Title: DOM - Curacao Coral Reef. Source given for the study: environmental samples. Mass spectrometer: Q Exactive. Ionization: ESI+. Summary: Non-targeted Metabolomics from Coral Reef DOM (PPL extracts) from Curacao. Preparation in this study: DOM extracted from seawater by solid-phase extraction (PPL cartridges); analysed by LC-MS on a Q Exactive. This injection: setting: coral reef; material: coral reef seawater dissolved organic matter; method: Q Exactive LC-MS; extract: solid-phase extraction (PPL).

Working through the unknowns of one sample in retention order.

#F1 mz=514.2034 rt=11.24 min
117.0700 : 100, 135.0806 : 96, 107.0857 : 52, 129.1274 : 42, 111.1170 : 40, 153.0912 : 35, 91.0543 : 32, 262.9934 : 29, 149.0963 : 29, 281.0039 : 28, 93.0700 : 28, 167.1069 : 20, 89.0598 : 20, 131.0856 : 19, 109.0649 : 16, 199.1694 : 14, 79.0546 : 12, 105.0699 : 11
Ranked ion formulas (unconfirmed): C22H32N3O11+, score 0.53. If right, neutral C22H31N3O11, [M+H]+. Under C22H32N3O11+: fragments: 199.1694 C12H23O2+, 167.1069 C10H15O2+, 153.0912 C9H13O2+, 149.0963 C10H13O+, 135.0806 C9H11O+, 131.0856 C10H11+, 129.1274 C8H17O+, 117.0700 C9H9+, 111.1170 C8H15+, 109.0649 C7H9O+, 107.0857 C8H11+, 105.0699 C8H9+, 93.0700 C7H9+, 91.0543 C7H7+, 89.0598 C4H9O2+, 79.0546 C6H7+.

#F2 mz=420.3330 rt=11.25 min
125.0963 : 100 <C8H13O+>, 213.1485 : 45 <C12H21O3+>, 173.1534 : 9 <C10H21O2+>, 107.0856 : 8 <C8H11+>, 159.0652 : 8 <C7H11O4+>, 111.1168 : 8 <C8H15+>, 81.0337 : 7 <C5H5O+>, 95.0855 : 7 <C7H11+>, 115.1120 : 7 <C7H15O+>, 241.1794 : 7, 81.0701 : 6 <C6H9+>, 181.1229 : 6 <C11H17O2+>, 97.1014 : 6 <C7H13+>, 101.0235 : 6 <C4H5O3+>, 121.1013 : 6 <C9H13+>, 83.0857 : 5 <C6H11+>, 271.1910 : 5, 135.1170 : 5 <C10H15+>
Tentative composition C22H46NO6+. Estimated probability 0.52.

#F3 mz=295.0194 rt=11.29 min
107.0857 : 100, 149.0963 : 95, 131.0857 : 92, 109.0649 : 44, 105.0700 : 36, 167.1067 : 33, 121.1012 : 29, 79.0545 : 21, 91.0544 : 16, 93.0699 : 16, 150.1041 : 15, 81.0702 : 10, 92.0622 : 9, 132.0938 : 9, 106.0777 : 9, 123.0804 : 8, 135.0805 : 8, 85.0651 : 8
By mass alone: 93.0699 C7H9+, 91.0544 C7H7+, 85.0651 C5H9O+, 81.0702 C6H9+, 79.0545 C6H7+.

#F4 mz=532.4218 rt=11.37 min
111.1170 : 100 <C8H15+>, 137.0962 : 37 <C9H13O+>, 95.0855 : 35 <C7H11+>, 93.0701 : 33 <C7H9+>, 199.1690 : 33 <C12H23O2+>, 119.0856 : 30 <C9H11+>, 109.1015 : 27 <C8H13+>, 89.0599 : 25, 91.0545 : 21 <C7H7+>, 135.1169 : 20 <C10H15+>, 133.1013 : 20 <C10H13+>, 107.0858 : 20 <C8H11+>, 123.0805 : 16 <C8H11O+>, 155.1071 : 16 <C9H15O2+>, 101.0598 : 16 <C5H9O2+>, 85.0652 : 15 <C5H9O+>, 125.0961 : 15 <C8H13O+>, 83.0857 : 14 <C6H11+>
Tentative composition C29H58NO7+. Estimated probability 0.52.

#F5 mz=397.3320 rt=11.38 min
139.0753 : 100 <C8H11O2+>, 265.2162 : 69 <C17H29O2+>, 85.1014 : 43 <C6H13+>, 283.2260 : 39 <C17H31O3+>, 109.1012 : 23 <C8H13+>, 115.1117 : 22 <C7H15O+>, 225.1846 : 21 <C14H25O2+>, 207.1755 : 18 <C14H23O+>, 111.1170 : 17 <C8H15+>, 93.0699 : 17 <C7H9+>, 99.0441 : 17 <C5H7O2+>, 81.0700 : 16 <C6H9+>, 163.1483 : 15 <C12H19+>, 107.0857 : 14 <C8H11+>, 153.0907 : 13 <C9H13O2+>, 119.0859 : 13 <C9H11+>, 133.1013 : 13 <C10H13+>, 95.0854 : 12 <C7H11+>
Tentative composition C24H45O4+. Estimated probability 0.72.

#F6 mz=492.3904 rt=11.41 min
111.1170 : 100 <C8H15+>, 131.1068 : 68 <C7H15O2+>, 91.0544 : 55 <C7H7+>, 143.1068 : 30 <C8H15O2+>, 95.0856 : 30 <C7H11+>, 89.0599 : 29, 93.0700 : 25 <C7H9+>, 97.0648 : 24 <C6H9O+>, 259.1911 : 24 <C14H27O4+>, 109.1013 : 23 <C8H13+>, 133.1013 : 22 <C10H13+>, 81.0701 : 21 <C6H9+>, 199.1691 : 21 <C12H23O2+>, 187.1331 : 18 <C10H19O3+>, 145.1224 : 17 <C8H17O2+>, 115.0757 : 16 <C6H11O2+>, 171.1382 : 15 <C10H19O2+>, 113.0595 : 15 <C6H9O2+>
Tentative composition C26H54NO7+. Another ion of the same compound would help confirm this. Estimated probability 0.57.

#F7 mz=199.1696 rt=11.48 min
199.1695 : 100 <C12H23O2+ precursor>, 111.1169 : 52 <C8H15+ (C4H8O2 lost)>, 81.0701 : 42 <C6H9+>, 141.1278 : 38 <C9H17O+ (C3H6O lost)>, 123.1170 : 23 <C9H15+ (C3H8O2 lost)>, 158.1542 : 17, 83.0856 : 12 <C6H11+>, 97.1013 : 8 <C7H13+>, 171.1166 : 7, 121.1013 : 6 <C9H13+ (C3H10O2 lost)>, 129.0701 : 6, 107.0854 : 6 <C8H11+ (C4H12O2 lost)>, 157.1019 : 6, 143.0859 : 5, 109.1020 : 5 <C8H13+ (C4H10O2 lost)>, 125.0963 : 5 <C8H13O+ (C4H10O lost)>, 167.2124 : 5, 151.0786 : 5
C12H23O2+; most likely C12H22O2 as [M+H]+. No structure assigned. Estimated probability 0.83.
Candidates for C12H22O2 [M+H]+, with the chance of each: 2,6-Dimethyl-5-heptenal propyleneglycol acetal, CC(C)=CCCC(C)C1OCC(C)O1 (0.14); Allyl nonanoate, C=CCOC(=O)CCCCCCCC (0.06); not listed (0.80)

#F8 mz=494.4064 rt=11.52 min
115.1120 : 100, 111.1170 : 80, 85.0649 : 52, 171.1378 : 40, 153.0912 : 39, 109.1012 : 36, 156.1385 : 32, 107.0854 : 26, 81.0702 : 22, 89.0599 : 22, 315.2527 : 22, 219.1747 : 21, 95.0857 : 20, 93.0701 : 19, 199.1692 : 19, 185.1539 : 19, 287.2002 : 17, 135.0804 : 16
Ranked ion formulas (unconfirmed): C26H56NO7+, score 0.56. Under C26H56NO7+: fragment formulas: 219.1747 C15H23O+, 199.1692 C12H23O2+, 185.1539 C11H21O2+, 171.1378 C10H19O2+, 156.1385 C9H18NO+, 153.0912 C9H13O2+, 135.0804 C9H11O+, 115.1120 C7H15O+, 111.1170 C8H15+, 109.1012 C8H13+, 107.0854 C8H11+, 95.0857 C7H11+, 93.0701 C7H9+, 85.0649 C5H9O+, 81.0702 C6H9+.

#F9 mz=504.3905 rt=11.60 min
111.1169 : 100 <C8H15+>, 407.3371 : 33 <C22H47O6+ (C5H7NO lost)>, 89.0598 : 32, 199.1694 : 26 <C12H23O2+>, 133.0862 : 21, 183.1381 : 21 <C11H19O2+>, 109.1013 : 16 <C8H13+>, 376.2843 : 13, 95.0857 : 10 <C7H11+>, 135.1170 : 10 <C10H15+>, 107.0857 : 9 <C8H11+>, 121.1013 : 9 <C9H13+>, 93.0703 : 9 <C7H9+>, 85.0650 : 9 <C5H9O+>, 239.1486 : 7 <C10H23O6+>, 81.0702 : 7 <C6H9+>, 123.1170 : 7 <C9H15+>, 83.0858 : 7 <C6H11+>
Tentative composition C27H54NO7+. Estimated probability 0.51.

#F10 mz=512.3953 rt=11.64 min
305.2113 : 100, 89.0598 : 78, 289.2161 : 69, 287.2007 : 64, 133.0862 : 47, 227.1797 : 38 <C17H23+>, 109.1013 : 29 <C8H13+>, 111.1168 : 26 <C8H15+>, 95.0855 : 22 <C7H11+>, 81.0701 : 21 <C6H9+>, 119.0857 : 18 <C9H11+>, 269.1901 : 18 <C19H25O+>, 133.1014 : 17 <C10H13+>, 135.0802 : 16 <C9H11O+>, 107.0855 : 16 <C8H11+>, 85.1013 : 16 <C6H13+>, 135.1170 : 15 <C10H15+>, 105.0698 : 14 <C8H9+>
C29H54NO6+; most likely C29H50O6 as [M+NH4]+. No structure assigned. This scan alone may not settle the call. Estimated probability 0.89.

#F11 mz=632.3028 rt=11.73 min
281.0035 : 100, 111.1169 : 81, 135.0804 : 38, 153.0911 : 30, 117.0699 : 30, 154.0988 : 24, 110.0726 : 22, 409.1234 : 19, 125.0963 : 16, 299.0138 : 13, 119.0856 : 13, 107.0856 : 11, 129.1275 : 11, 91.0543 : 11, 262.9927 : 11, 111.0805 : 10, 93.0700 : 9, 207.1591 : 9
By mass alone: 153.0911 C9H13O2+, 135.0804 C9H11O+, 129.1275 C8H17O+, 125.0963 C8H13O+, 119.0856 C9H11+, 117.0699 C9H9+, 111.1169 C8H15+, 111.0805 C7H11O+, 107.0856 C8H11+, 93.0700 C7H9+, 91.0543 C7H7+.

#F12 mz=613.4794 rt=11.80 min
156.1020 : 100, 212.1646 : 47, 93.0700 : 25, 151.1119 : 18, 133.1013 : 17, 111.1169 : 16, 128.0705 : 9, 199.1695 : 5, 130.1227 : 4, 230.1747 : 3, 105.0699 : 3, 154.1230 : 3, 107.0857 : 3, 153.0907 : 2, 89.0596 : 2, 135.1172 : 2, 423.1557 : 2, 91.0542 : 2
Ranked ion formulas (unconfirmed): C34H65N2O7+, score 0.73. Under C34H65N2O7+: peaks explained: 212.1646 C12H22NO2+, 199.1695 C12H23O2+, 156.1020 C8H14NO2+, 151.1119 C10H15O+, 133.1013 C10H13+, 130.1227 C7H16NO+, 128.0705 C6H10NO2+, 111.1169 C8H15+, 93.0700 C7H9+.

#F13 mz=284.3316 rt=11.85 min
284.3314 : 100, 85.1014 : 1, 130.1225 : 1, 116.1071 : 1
Ion formula C19H42N+; adduct and structure open.

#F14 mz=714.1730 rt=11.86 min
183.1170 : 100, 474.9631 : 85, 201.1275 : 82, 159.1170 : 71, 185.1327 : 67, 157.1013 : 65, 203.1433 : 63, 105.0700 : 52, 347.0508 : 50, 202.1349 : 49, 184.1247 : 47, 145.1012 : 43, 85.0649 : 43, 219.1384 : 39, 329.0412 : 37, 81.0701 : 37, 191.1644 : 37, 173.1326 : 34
By mass alone: 173.1326 C13H17+, 159.1170 C12H15+, 157.1013 C12H13+, 145.1012 C11H13+, 105.0700 C8H9+, 85.0649 C5H9O+, 81.0701 C6H9+.

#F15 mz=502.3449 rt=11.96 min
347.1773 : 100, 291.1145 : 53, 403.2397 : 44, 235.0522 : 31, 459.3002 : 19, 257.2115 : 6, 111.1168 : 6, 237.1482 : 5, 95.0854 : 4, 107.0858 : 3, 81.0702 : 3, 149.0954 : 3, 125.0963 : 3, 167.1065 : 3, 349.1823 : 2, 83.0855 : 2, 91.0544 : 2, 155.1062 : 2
Ranked ion formulas (unconfirmed): C30H49NO3P+, score 0.60. If right, neutral C30H48NO3P, [M+H]+. Under C30H49NO3P+: fragments: 403.2397 C24H36O3P+, 347.1773 C20H28O3P+, 291.1145 C16H20O3P+, 235.0522 C12H12O3P+, 111.1168 C8H15+, 95.0854 C7H11+.
